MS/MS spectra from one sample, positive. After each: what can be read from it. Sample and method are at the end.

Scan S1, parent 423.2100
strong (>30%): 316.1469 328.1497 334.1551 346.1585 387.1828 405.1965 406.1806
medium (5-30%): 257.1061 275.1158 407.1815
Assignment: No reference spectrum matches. Formula: undetermined. Precursor loses NH3 to 406.1806, H2O to 405.1965. RT 6.0 min.

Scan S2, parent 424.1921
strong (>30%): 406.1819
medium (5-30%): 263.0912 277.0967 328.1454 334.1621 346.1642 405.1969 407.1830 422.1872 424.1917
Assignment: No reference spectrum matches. Formula: undetermined. Precursor loses H2O to 406.1819. RT 5.9 min.

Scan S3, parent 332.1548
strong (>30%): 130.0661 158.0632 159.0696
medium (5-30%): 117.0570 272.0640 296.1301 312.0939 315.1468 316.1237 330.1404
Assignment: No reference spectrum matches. Candidate ion formulas, none certain: C15H26NO5S+ 0.13. Precursor loses 2 H2O to 296.1301. RT 5.6 min.

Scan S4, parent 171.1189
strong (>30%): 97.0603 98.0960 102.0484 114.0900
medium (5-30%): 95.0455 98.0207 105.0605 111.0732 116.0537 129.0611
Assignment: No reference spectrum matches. Formula: undetermined. RT 5.4 min.

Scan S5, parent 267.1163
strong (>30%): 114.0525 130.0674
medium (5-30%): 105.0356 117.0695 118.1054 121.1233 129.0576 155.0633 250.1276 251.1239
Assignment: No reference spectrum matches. Formula: undetermined. RT 6.5 min.

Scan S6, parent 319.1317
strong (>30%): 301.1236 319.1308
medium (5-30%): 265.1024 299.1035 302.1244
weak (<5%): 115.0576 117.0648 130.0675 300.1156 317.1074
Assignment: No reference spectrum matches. Candidate ion formulas, none certain: C13H23N2O5S+ 0.19. RT 5.3 min.

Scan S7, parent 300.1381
strong (>30%): 255.1124 [C15H15N2O2+] 283.1062 [C16H15N2O3+] 300.1383 [C16H18N3O3+ precursor]
medium (5-30%): 130.0638 [C9H8N+] 256.1188 265.0959 [C16H13N2O2+] 284.1336 285.1245
weak (<5%): 103.0564 266.1148
Assignment: Ion formula probably C16H18N3O3+. A better scan would help confirm this. (p = 0.58). RT 6.2 min.

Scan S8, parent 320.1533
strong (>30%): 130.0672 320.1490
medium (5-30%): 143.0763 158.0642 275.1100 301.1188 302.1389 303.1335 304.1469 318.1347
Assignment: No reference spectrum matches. Formula: undetermined. RT 5.8 min.

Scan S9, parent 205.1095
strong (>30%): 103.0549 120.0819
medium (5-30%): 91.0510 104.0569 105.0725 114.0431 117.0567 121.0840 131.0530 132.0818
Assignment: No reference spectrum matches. Candidate ion formulas, none certain: C10H13N4O+ 0.13. RT 5.9 min.

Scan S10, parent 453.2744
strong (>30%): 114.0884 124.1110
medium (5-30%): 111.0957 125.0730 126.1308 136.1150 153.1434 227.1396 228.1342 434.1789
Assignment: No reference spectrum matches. Formula: undetermined. Low-mass fragments fit 125.0730 C6H9N2O+. RT 6.3 min.

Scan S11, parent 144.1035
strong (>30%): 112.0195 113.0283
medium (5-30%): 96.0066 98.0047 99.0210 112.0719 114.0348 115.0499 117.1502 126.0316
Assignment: Ion formula C7H14NO2+; adduct and structure open. Much of the strong signal is not assigned to this ion. RT 6.2 min.

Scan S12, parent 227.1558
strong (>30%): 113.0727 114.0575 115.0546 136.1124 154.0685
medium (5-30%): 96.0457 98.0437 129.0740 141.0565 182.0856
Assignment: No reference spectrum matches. Formula: undetermined. RT 6.1 min.

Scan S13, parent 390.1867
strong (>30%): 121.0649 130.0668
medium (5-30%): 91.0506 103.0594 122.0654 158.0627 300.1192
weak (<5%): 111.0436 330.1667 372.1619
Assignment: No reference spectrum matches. Candidate ion formulas, none certain: C20H28N3O3S+ 0.21. RT 6.3 min.

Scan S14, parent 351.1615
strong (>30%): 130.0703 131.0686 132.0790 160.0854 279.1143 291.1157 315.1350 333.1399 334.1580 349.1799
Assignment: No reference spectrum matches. Formula: undetermined. RT 6.1 min.

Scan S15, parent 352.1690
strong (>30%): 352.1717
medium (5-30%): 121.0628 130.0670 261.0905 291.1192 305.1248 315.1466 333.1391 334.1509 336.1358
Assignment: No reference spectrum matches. Formula: undetermined. RT 6.2 min.

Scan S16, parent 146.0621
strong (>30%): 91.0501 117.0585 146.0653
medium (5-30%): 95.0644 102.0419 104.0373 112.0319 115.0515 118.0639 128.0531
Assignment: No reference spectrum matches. Formula: undetermined. RT 5.3 min.

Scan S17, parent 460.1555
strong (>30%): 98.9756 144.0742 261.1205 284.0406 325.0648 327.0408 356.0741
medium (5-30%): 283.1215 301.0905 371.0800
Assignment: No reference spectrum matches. Formula: undetermined. RT 5.5 min.

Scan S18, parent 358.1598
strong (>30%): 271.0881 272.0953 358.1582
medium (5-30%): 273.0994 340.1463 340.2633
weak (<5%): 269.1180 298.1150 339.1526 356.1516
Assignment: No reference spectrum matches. Candidate ion formulas, none certain: C19H21FN3O3+ 0.73. The first would be C19H20FN3O3 as [M+H]+. Under C19H21FN3O3+: fragment formulas: 340.1463 C19H19FN3O2+, 271.0881 C15H12FN2O2+, 269.1180 C17H17O3+. Precursor loses H2O to 340.1463. RT 6.7 min.

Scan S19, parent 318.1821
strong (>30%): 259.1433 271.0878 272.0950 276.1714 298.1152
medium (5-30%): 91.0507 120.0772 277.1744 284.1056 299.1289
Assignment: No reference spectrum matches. Formula: undetermined. Precursor loses C2H2O to 276.1714. RT 7.2 min.

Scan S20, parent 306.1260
strong (>30%): 288.1143 [C18H14N3O+] 306.1246 [C18H16N3O2+ precursor]
medium (5-30%): 273.0921 286.1094 287.1093 289.1183
weak (<5%): 259.1235 260.1198 290.1134 304.1367
Assignment: Ion formula probably C18H16N3O2+. (p = 0.52). RT 5.8 min.

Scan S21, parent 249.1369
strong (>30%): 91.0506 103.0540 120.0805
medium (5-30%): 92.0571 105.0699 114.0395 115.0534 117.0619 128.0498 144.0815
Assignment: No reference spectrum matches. Candidate ion formulas, none certain: C12H17N4O2+ 0.10. RT 6.1 min.

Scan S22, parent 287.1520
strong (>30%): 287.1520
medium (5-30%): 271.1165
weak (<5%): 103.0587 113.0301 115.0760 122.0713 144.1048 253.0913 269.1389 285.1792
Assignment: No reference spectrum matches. Formula: undetermined. Precursor loses H2O to 269.1389. RT 5.4 min.

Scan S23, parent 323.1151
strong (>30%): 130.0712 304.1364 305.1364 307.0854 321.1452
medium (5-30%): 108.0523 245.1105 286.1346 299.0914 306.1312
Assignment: Ion formula probably C15H16N4NaO3+. This ion alone may not settle the call. Much of the strong signal is not assigned to this ion. RT 6.0 min.

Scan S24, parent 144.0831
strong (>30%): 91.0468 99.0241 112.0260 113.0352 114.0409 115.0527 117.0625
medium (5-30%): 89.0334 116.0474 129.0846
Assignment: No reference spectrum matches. Formula: undetermined. Precursor loses C2H7N to 99.0241. RT 5.5 min.

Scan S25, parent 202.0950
strong (>30%): 89.0322 97.0642 98.0952 [C6H12N+] 103.0510 104.0495 [C7H6N+] 105.0486 115.0572 123.0009 130.0648 159.0656
Assignment: Likely formula C9H13N3O ([M+Na]+, ion C9H13N3NaO+). This ion alone may not settle the call. (p = 0.85). RT 6.2 min.

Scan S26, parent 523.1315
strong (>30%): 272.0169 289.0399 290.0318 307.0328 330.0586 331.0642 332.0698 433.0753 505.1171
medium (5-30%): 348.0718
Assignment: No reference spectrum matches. Candidate ion formulas, none certain: C21H23N4O12+ 0.44. Precursor loses H2O to 505.1171. RT 5.0 min.

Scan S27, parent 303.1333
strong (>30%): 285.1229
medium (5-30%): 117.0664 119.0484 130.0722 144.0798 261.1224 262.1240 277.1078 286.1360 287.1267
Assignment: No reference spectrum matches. Formula: undetermined. Precursor loses H2O to 285.1229, C2H2O to 261.1224. RT 5.5 min.

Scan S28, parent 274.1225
strong (>30%): 103.0529 [C8H7+] 130.0669 [C9H8N+]
medium (5-30%): 96.0408 104.0513 [C7H6N+] 115.0551 [C9H7+] 128.0540 131.0673 255.1127 256.1144
weak (<5%): 117.0630
Assignment: Ion formula probably C14H16N3O3+. A better scan would help confirm this. (p = 0.63). RT 6.2 min.

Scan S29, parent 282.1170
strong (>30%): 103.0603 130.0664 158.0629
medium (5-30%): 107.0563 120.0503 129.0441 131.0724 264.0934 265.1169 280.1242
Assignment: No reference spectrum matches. Formula: undetermined. RT 5.1 min.

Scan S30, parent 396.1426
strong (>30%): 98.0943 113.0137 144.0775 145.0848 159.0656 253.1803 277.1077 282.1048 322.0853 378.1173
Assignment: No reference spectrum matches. Formula: undetermined. RT 5.2 min.

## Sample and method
Species: Micromonospora craterilacus
Instrument: micrOTOF-Q II
Preparation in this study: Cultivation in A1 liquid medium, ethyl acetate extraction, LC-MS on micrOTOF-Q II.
Material: culture extract
Medium: A1 liquid medium
Extract: ethyl acetate
Study: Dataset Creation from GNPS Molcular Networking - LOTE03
